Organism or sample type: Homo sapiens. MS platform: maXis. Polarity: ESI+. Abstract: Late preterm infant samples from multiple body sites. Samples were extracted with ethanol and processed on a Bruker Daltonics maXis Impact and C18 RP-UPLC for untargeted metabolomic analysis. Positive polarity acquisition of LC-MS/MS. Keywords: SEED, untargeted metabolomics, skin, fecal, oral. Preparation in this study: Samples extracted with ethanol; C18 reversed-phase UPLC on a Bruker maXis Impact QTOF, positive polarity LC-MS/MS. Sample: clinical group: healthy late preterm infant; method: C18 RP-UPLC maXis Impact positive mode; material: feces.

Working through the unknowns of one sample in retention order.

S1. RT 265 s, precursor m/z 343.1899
#1 163.0766 | 999 [C10H11O2+]
#2 105.0342 | 864 [C7H5O+]
#3 147.1179 | 812 [C11H15+]
#4 133.0619 | 639
#5 193.1237 | 608 [C12H17O2+]
#6 133.1028 | 522 [C10H13+]
#7 262.1459 | 491
#8 165.1281 | 333 [C11H17O+]
#9 175.1134 | 268 [C12H15O+]
#10 87.0554 | 255
#11 131.0870 | 227 [C10H11+]
#12 137.0597 | 225 [C8H9O2+]
#13 154.0868 | 223
#14 149.0966 | 172 [C10H13O+]
#15 105.0701 | 168 [C8H9+]
#16 95.0491 | 163 [C6H7O+]
#17 107.0854 | 159 [C8H11+]
#18 116.0353 | 154
#19 91.0542 | 149 [C7H7+]
#20 125.0597 | 144 [C7H9O2+]
#21 123.0814 | 137 [C8H11O+]
#22 236.1644 | 136
#23 151.0768 | 132 [C9H11O2+]
#24 109.0660 | 126 [C7H9O+]
#25 106.0373 | 125
#26 145.1027 | 124 [C11H13+]
#27 109.1006 | 122 [C8H13+]
#28 163.1123 | 122 [C11H15O+]
#29 119.0853 | 120 [C9H11+]
#30 180.1022 | 119
#31 164.0744 | 109
#32 95.0859 | 107 [C7H11+]
#33 234.1511 | 101
#34 218.1570 | 100
#35 151.1110 | 98 [C10H15O+]
#36 93.0691 | 97 [C7H9+]
Best ion formula, uncertain: C14H32O7P+. This spectrum alone may not be enough to confirm it.
Possible structures for C14H31O7P [M+H]+ (probability): 0.14 bis(2-butoxyethyl) 2-hydroxyethyl phosphate, CCCCOCCOP(=O)(OCCO)OCCOCCCC; 0.86 other

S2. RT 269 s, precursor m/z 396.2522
#1 149.0606 | 999 [C9H9O2+]
#2 396.2517 | 298 [C20H34N3O5+ (precursor)]
#3 105.0339 | 241 [C7H5O+]
#4 84.0810 | 215 [C5H10N+]
#5 222.1494 | 190 [C13H20NO2+]
#6 129.1033 | 135 [C6H13N2O+]
#7 109.1015 | 117 [C8H13+]
#8 150.0639 | 105
#9 180.1021 | 71 [C10H14NO2+]
#10 191.1062 | 58 [C12H15O2+]
#11 166.0862 | 56 [C9H12NO2+]
#12 145.1034 | 55
#13 168.1034 | 54 [C9H14NO2+]
#14 154.0878 | 53 [C8H12NO2+]
#15 250.1456 | 49 [C14H20NO3+]
#16 99.0425 | 46
#17 147.1158 | 46 [C11H15+]
#18 393.2270 | 41
#19 107.0849 | 37
#20 123.0816 | 36
#21 334.1681 | 35
#22 131.0876 | 33
#23 145.0489 | 32
#24 193.0854 | 32
#25 130.0875 | 32
Likely formula C20H33N3O5 ([M+H]+, ion C20H34N3O5+). Class: Carboxylic acids and derivatives. A better scan would help confirm this.

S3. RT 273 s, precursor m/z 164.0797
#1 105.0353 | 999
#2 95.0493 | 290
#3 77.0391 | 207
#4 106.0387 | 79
Likely formula C10H10O2 ([M+H]+, ion C10H11O2+). The selected precursor is its M+1 isotope peak.

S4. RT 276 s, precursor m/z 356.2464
#1 153.1282 | 999 [C10H17O+]
#2 356.2466 | 500 [C19H34NO5+ (precursor)]
#3 135.1172 | 445 [C10H15+]
#4 130.0503 | 421 [C5H8NO3+]
#5 84.0452 | 238 [C4H6NO+]
#6 93.0712 | 231 [C7H9+]
#7 85.0298 | 223 [C4H5O2+]
#8 147.1177 | 215 [C11H15+]
#9 105.0339 | 212 [C7H5O+]
#10 148.0614 | 181 [C5H10NO4+]
#11 144.1039 | 168 [C7H14NO2+]
#12 107.0860 | 166 [C8H11+]
#13 83.0506 | 118 [C5H7O+]
#14 133.1016 | 114 [C10H13+]
#15 79.0548 | 109 [C6H7+]
#16 215.0239 | 109
#17 163.0770 | 98 [C10H11O2+]
#18 145.1020 | 92 [C11H13+]
#19 175.1120 | 89 [C12H15O+]
#20 202.2177 | 78 [C12H28NO+]
#21 137.0593 | 77 [C8H9O2+]
#22 165.1272 | 76 [C11H17O+]
#23 95.0866 | 76 [C7H11+]
#24 109.1000 | 75 [C8H13+]
#25 193.1235 | 75 [C12H17O2+]
#26 123.0811 | 74 [C8H11O+]
#27 159.1183 | 74 [C12H15+]
#28 135.0818 | 72 [C9H11O+]
#29 91.0530 | 71 [C7H7+]
#30 102.0532 | 69 [C4H8NO2+]
#31 121.1015 | 68 [C9H13+]
#32 154.1322 | 68
#33 197.0148 | 66
#34 119.0864 | 65 [C9H11+]
#35 197.0824 | 61 [C10H13O4+]
#36 81.0702 | 57 [C6H9+]
Best ion formula, uncertain: C19H34NO5+.

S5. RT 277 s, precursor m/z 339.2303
#1 293.2245 | 999 [C17H29N2O2+]
#2 275.2134 | 773 [C17H27N2O+]
#3 248.2023 | 281 [C16H26NO+]
#4 84.0809 | 267 [C5H10N+]
#5 294.2281 | 161
#6 164.0960 | 151
#7 165.1027 | 149 [C9H13N2O+]
#8 258.1871 | 139 [C17H24NO+]
#9 150.0918 | 137 [C9H12NO+]
#10 138.1286 | 132 [C9H16N+]
#11 276.2159 | 130
#12 250.1818 | 120 [C15H24NO2+]
#13 163.0867 | 93 [C9H11N2O+]
#14 138.0921 | 91 [C8H12NO+]
#15 246.1870 | 77 [C16H24NO+]
#16 136.0763 | 53 [C8H10NO+]
#17 177.1022 | 45 [C10H13N2O+]
#18 249.2063 | 45
#19 339.2297 | 45 [C18H31N2O4+ (precursor)]
#20 247.2205 | 41
#21 148.0763 | 34
#22 259.1907 | 34
Likely formula C18H30N2O4 ([M+H]+, ion C18H31N2O4+).

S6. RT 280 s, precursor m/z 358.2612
#1 137.1329 | 999 [C10H17+]
#2 95.0856 | 878 [C7H11+]
#3 358.2608 | 820 [C19H36NO5+ (precursor)]
#4 155.1440 | 483 [C10H19O+]
#5 81.0701 | 401 [C6H9+]
#6 144.1025 | 203 [C7H14NO2+]
#7 85.0284 | 140 [C4H5O2+]
#8 138.1361 | 99
#9 96.0896 | 80
#10 299.1885 | 67 [C16H27O5+]
#11 105.0340 | 62 [C7H5O+]
#12 145.0500 | 59 [C6H9O4+]
#13 156.1469 | 52
#14 67.0547 | 44 [C5H7+]
#15 163.0750 | 41 [C10H11O2+]
#16 82.0740 | 32
Likely formula C19H35NO5 ([M+H]+, ion C19H36NO5+).

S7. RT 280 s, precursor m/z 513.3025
#1 513.3024 | 999 [C26H45N2O6S+ (precursor)]
#2 85.0284 | 259 [C4H5O2+]
#3 130.0864 | 248 [C6H12NO2+]
#4 144.1026 | 229 [C7H14NO2+]
#5 333.2083 | 218
#6 387.2087 | 140
#7 189.1637 | 99 [C14H21+]
#8 183.0653 | 87 [C9H11O4+]
#9 133.1014 | 77 [C10H13+]
#10 119.0851 | 69 [C9H11+]
#11 203.1805 | 65 [C15H23+]
#12 274.1117 | 64 [C12H20NO4S+]
#13 369.1949 | 63
#14 378.2671 | 56
#15 334.2122 | 53
#16 147.1182 | 53 [C11H15+]
#17 213.1246 | 51 [C10H17N2O3+]
#18 243.1467 | 49
#19 261.1100 | 45
#20 242.1408 | 44 [C12H20NO4+]
#21 231.1736 | 42 [C16H23O+]
#22 148.0971 | 42 [C6H14NO3+]
#23 310.1864 | 38 [C17H28NO2S+]
#24 426.2703 | 36
#25 163.0767 | 35 [C10H11O2+]
#26 392.2840 | 34
#27 145.1035 | 32
#28 105.0698 | 31 [C8H9+]
#29 388.2144 | 30
#30 157.0510 | 30 [C7H9O4+]
#31 91.0547 | 30 [C7H7+]
#32 253.1957 | 29
#33 107.0864 | 29 [C8H11+]
#34 157.1031 | 28
#35 135.1151 | 27 [C10H15+]
#36 95.0862 | 27 [C7H11+]
Best ion formula, uncertain: C26H45N2O6S+.
Possible structures for C26H44N2O6S [M+H]+ (probability): 0.15 CCCCCCCC=CC=CC=CC(CC(=O)OC(CC(=O)[O-])C[N+](C)(C)C)SCC(N)C(=O)O (in silico); 0.85 other

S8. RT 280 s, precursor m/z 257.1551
#1 105.0337 | 999 [C7H5O+]
#2 162.1134 | 598
#3 85.0286 | 505 [C4H5O2+]
#4 163.0759 | 452 [C10H11O2+]
#5 215.0244 | 305
#6 144.1024 | 243
#7 105.0697 | 229 [C8H9+]
#8 197.0125 | 136
#9 119.0857 | 133 [C9H11+]
#10 91.0541 | 132 [C7H7+]
#11 106.0374 | 104
#12 164.0791 | 98
#13 179.0035 | 85
#14 93.0702 | 78 [C7H9+]
#15 107.0488 | 73 [C7H7O+]
#16 95.0495 | 73 [C6H7O+]
#17 133.1021 | 60 [C10H13+]
#18 103.0387 | 56
#19 79.0546 | 54 [C6H7+]
#20 129.0775 | 54
#21 95.0863 | 54 [C7H11+]
#22 107.0847 | 53 [C8H11+]
#23 165.0909 | 52 [C10H13O2+]
#24 133.0661 | 52 [C9H9O+]
#25 160.9911 | 50
#26 81.0701 | 46 [C6H9+]
#27 147.0822 | 44 [C10H11O+]
#28 145.1031 | 43
#29 163.1164 | 41
#30 102.0922 | 36
#31 77.0380 | 36
#32 59.0505 | 35
Best ion formula, uncertain: C17H21O2+. A better scan would help confirm this.

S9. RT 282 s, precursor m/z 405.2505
#1 125.0963 | 999 [C8H13O+]
#2 189.1130 | 670 [C9H17O4+]
#3 227.1288 | 658 [C12H19O4+]
#4 245.1396 | 648 [C12H21O5+]
#5 217.1448 | 533 [C11H21O4+]
#6 97.1015 | 520 [C7H13+]
#7 387.2410 | 380 [C20H35O7+]
#8 171.1022 | 325 [C9H15O3+]
#9 153.0918 | 230 [C9H13O2+]
#10 107.0859 | 218 [C8H11+]
#11 83.0857 | 166 [C6H11+]
#12 369.2290 | 163 [C20H33O6+]
#13 149.0603 | 135 [C9H9O2+]
#14 143.1079 | 124 [C8H15O2+]
#15 85.0291 | 99 [C4H5O2+]
#16 126.0995 | 92
#17 95.0859 | 88 [C7H11+]
#18 218.1483 | 88
#19 246.1424 | 88
#20 388.2443 | 86
#21 195.0741 | 74
#22 135.0799 | 71 [C9H11O+]
#23 133.1005 | 68 [C10H13+]
#24 259.1691 | 58 [C17H23O2+]
#25 79.0550 | 56 [C6H7+]
#26 109.1021 | 55 [C8H13+]
#27 105.0704 | 55 [C8H9+]
#28 81.0704 | 53 [C6H9+]
#29 199.1394 | 51
#30 131.0863 | 51 [C10H11+]
#31 353.2474 | 51
#32 293.2142 | 50 [C18H29O3+]
#33 147.1163 | 48 [C11H15+]
#34 149.0989 | 47
#35 295.1925 | 47 [C17H27O4+]
#36 105.0338 | 46 [C7H5O+]
Best ion formula, uncertain: C20H37O8+.

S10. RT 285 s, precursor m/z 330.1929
#1 149.0603 | 999 [C9H9O2+]
#2 147.1168 | 239 [C11H15+]
#3 105.0339 | 214 [C7H5O+]
#4 120.0663 | 209
#5 102.0550 | 152
#6 133.1013 | 131 [C10H13+]
#7 248.1664 | 124 [C15H22NO2+]
#8 193.1230 | 122 [C12H17O2+]
#9 74.0602 | 103
#10 119.0852 | 92 [C9H11+]
#11 105.0698 | 89 [C8H9+]
#12 151.1121 | 82 [C10H15O+]
#13 150.0624 | 79
#14 107.0858 | 70 [C8H11+]
#15 165.1252 | 69
#16 93.0699 | 65 [C7H9+]
#17 299.1406 | 52
#18 95.0836 | 52
#19 123.0460 | 48 [C7H7O2+]
#20 123.0839 | 47
#21 145.1022 | 43 [C11H13+]
#22 109.1010 | 41 [C8H13+]
#23 134.1040 | 41
#24 149.0951 | 41 [C10H13O+]
#25 81.0708 | 40
#26 247.0626 | 38
#27 294.1689 | 38
#28 111.0810 | 36
#29 163.1140 | 36
#30 151.0762 | 35
#31 265.0712 | 34
#32 91.0555 | 33
#33 123.1169 | 33
#34 135.1184 | 30
Best ion formula, uncertain: C16H28NO6+. A better scan would help confirm this.

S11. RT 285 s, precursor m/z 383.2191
#1 116.0707 | 999 [C5H10NO2+]
#2 222.1500 | 440 [C13H20NO2+]
#3 173.0925 | 256 [C7H13N2O3+]
#4 109.1017 | 204 [C8H13+]
#5 70.0659 | 168 [C4H8N+]
#6 180.1019 | 167 [C10H14NO2+]
#7 147.1177 | 119 [C11H15+]
#8 193.1241 | 109 [C12H17O2+]
#9 166.0870 | 99 [C9H12NO2+]
#10 250.1469 | 84
#11 95.0852 | 73 [C7H11+]
#12 165.1286 | 66 [C11H17O+]
#13 133.1022 | 63 [C10H13+]
#14 154.0862 | 61 [C8H12NO2+]
#15 223.1531 | 61
#16 191.1077 | 60 [C12H15O2+]
#17 107.0861 | 56 [C8H11+]
#18 131.0853 | 54 [C10H11+]
#19 114.0546 | 53 [C5H8NO2+]
#20 127.0879 | 50 [C6H11N2O+]
#21 85.0273 | 49 [C4H5O2+]
#22 105.0697 | 48 [C8H9+]
#23 229.1123 | 47
#24 119.0854 | 45 [C9H11+]
#25 168.1047 | 45
#26 109.0648 | 44 [C7H9O+]
#27 117.0706 | 41 [C9H9+]
#28 81.0695 | 40 [C6H9+]
#29 105.0353 | 38
#30 91.0525 | 35
#31 242.1400 | 34
#32 293.2242 | 34
#33 145.1018 | 34
#34 175.1090 | 33
#35 128.0697 | 32
Likely formula C19H30N2O6 ([M+H]+, ion C19H31N2O6+). Class: Carboxylic acids and derivatives. A better scan would help confirm this.

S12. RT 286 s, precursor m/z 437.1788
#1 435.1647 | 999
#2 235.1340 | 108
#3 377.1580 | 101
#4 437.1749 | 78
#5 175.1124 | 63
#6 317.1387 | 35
Likely formula C20H30O9 ([M+Na]+, ion C20H30NaO9+).

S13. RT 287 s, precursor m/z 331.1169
#1 331.1173 | 999 [C18H19O6+ (precursor)]
#2 149.0599 | 807 [C9H9O2+]
#3 105.0335 | 282 [C7H5O+]
#4 147.1166 | 164 [C11H15+]
#5 120.0651 | 133
#6 102.0547 | 127
#7 74.0601 | 97
#8 133.1019 | 92 [C10H13+]
#9 105.0701 | 89 [C8H9+]
#10 193.1240 | 77
#11 109.1016 | 68 [C8H13+]
#12 93.0699 | 67 [C7H9+]
#13 150.0620 | 66
#14 123.0805 | 65 [C8H11O+]
#15 121.1011 | 64 [C9H13+]
#16 95.0850 | 64 [C7H11+]
#17 107.0864 | 64 [C8H11+]
#18 119.0851 | 53 [C9H11+]
#19 81.0691 | 52 [C6H9+]
#20 175.1129 | 50 [C12H15O+]
#21 141.0923 | 49 [C8H13O2+]
#22 248.1669 | 47
#23 106.0355 | 45
#24 91.0544 | 43 [C7H7+]
#25 131.0879 | 42
#26 165.1275 | 39
#27 79.0568 | 37
#28 137.0609 | 37 [C8H9O2+]
#29 109.0641 | 35 [C7H9O+]
#30 97.0649 | 34 [C6H9O+]
#31 275.2040 | 32
#32 149.0971 | 32
#33 225.1275 | 30
#34 197.0149 | 29
#35 133.0655 | 29
#36 149.1315 | 29
Best ion formula, uncertain: C18H19O6+.

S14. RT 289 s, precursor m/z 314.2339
#1 149.0600 | 999 [C9H9O2+]
#2 105.0334 | 364 [C7H5O+]
#3 85.0278 | 260 [C4H5O2+]
#4 150.0641 | 107
#5 209.0605 | 85
#6 263.0802 | 60
#7 314.2324 | 58 [C17H32NO4+ (precursor)]
#8 245.0723 | 56
#9 144.1019 | 49 [C7H14NO2+]
#10 227.0583 | 40
#11 106.0360 | 33
Best ion formula, uncertain: C17H32NO4+. A better scan would help confirm this.

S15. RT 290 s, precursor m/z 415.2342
#1 125.0958 | 999 [C8H13O+]
#2 97.1014 | 542 [C7H13+]
#3 189.1119 | 329 [C9H17O4+]
#4 171.1021 | 317 [C9H15O3+]
#5 227.1288 | 289 [C12H19O4+]
#6 107.0850 | 282 [C8H11+]
#7 415.2324 | 280 [C21H35O8+ (precursor)]
#8 83.0861 | 257 [C6H11+]
#9 153.0931 | 123
#10 81.0700 | 123 [C6H9+]
#11 126.0986 | 110
#12 145.1011 | 107 [C11H13+]
#13 135.0795 | 99 [C9H11O+]
#14 175.1094 | 94
#15 149.0605 | 91 [C9H9O2+]
#16 157.1010 | 84 [C12H13+]
#17 105.0330 | 80 [C7H5O+]
#18 95.0847 | 80 [C7H11+]
#19 143.1072 | 71 [C8H15O2+]
#20 193.1250 | 66
#21 161.1330 | 66 [C12H17+]
#22 133.1015 | 64 [C10H13+]
#23 98.1050 | 61
#24 117.0699 | 61 [C9H9+]
#25 261.1107 | 59
#26 163.1116 | 59 [C11H15O+]
#27 131.0848 | 58 [C10H11+]
#28 121.1009 | 55 [C9H13+]
#29 135.1161 | 55 [C10H15+]
#30 79.0546 | 54 [C6H7+]
#31 119.0849 | 54 [C9H11+]
#32 159.1181 | 53 [C12H15+]
#33 91.0524 | 53 [C7H7+]
#34 151.1140 | 51
#35 111.0788 | 51 [C7H11O+]
#36 235.1342 | 49 [C14H19O3+]
Best ion formula, uncertain: C21H35O8+.

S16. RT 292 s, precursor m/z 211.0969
#1 105.0338 | 999 [C7H5O+ benzoyl]
#2 149.0595 | 539 [C9H9O2+ from *CCOC(=O)c1ccccc1]
#3 152.0622 | 165
#4 95.0484 | 106 [C6H7O+]
#5 153.0696 | 61
#6 150.0639 | 58
#7 77.0393 | 57 [C6H5+ phenyl]
#8 106.0371 | 56
[M+H]+ of C11H14O4, probably 2-(2-Hydroxyethoxy)ethyl benzoate, O=C(OCCOCCO)c1ccccc1. Class: Benzene and substituted derivatives.
Possible structures for C11H14O4 [M+H]+ (probability): 0.74 2-(2-Hydroxyethoxy)ethyl benzoate, O=C(OCCOCCO)c1ccccc1; 0.26 other
